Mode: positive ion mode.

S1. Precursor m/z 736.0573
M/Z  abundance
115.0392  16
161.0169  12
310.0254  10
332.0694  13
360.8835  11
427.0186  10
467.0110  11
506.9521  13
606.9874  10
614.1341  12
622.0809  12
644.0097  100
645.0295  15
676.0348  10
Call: Precursor loses C2H4O2 to 676.0348. Fragments with one fitting formula: 115.0392 C5H7O3+. No formula scored well. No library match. Eluted at 307 s.

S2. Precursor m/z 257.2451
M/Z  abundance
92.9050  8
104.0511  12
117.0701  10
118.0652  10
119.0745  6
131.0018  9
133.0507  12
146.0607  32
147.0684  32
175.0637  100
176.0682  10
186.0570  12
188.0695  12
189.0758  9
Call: No formula scored well. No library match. Eluted at 428 s.

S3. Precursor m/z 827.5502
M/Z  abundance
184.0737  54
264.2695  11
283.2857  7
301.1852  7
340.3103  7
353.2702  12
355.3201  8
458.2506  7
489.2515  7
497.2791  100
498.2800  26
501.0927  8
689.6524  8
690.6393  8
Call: Ion formula probably C44H80N2O10P+. This scan alone may not settle the call. Eluted at 497 s.
Peaks:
497.2791: C25H42N2O6P+
458.2506: C19H41NO9P+
355.3201: C22H43O3+
264.2695: C18H34N+
184.0737: C5H15NO4P+

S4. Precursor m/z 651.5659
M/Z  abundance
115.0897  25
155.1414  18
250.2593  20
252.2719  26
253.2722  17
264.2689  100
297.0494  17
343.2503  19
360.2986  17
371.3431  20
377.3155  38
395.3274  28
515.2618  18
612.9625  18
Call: No formula scored well. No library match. Eluted at 542 s.

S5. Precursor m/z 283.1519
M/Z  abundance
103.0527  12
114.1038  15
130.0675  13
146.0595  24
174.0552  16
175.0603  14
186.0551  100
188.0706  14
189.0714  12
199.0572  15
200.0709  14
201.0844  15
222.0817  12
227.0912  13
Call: No formula scored well. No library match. Eluted at 742 s.

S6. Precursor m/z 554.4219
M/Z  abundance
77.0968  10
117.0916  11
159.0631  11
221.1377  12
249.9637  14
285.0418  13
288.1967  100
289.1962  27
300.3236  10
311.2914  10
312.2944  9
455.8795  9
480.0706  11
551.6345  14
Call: Ion formula probably C35H56NO4+. Eluted at 764 s.
Peaks:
300.3236: C19H42NO+
289.1962: C22H25+
288.1967: C18H26NO2+
117.0916: C6H13O2+

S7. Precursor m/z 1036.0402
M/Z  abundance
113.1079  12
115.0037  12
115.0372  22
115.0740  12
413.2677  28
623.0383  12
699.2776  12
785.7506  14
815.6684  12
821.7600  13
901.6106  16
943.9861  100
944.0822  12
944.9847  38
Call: Fragments with one fitting formula: 115.0037 C4H3O4+, 113.1079 C6H13N2+. No formula scored well. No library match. Eluted at 816 s.

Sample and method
Species named by the depositors: Homo sapiens
MS platform: maXis
Preparation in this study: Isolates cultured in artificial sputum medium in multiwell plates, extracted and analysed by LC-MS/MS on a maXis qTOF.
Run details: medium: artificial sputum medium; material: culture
Study: CF Strains ASM Media
Keywords: Cystic Fibrosis, isolates, pathogen
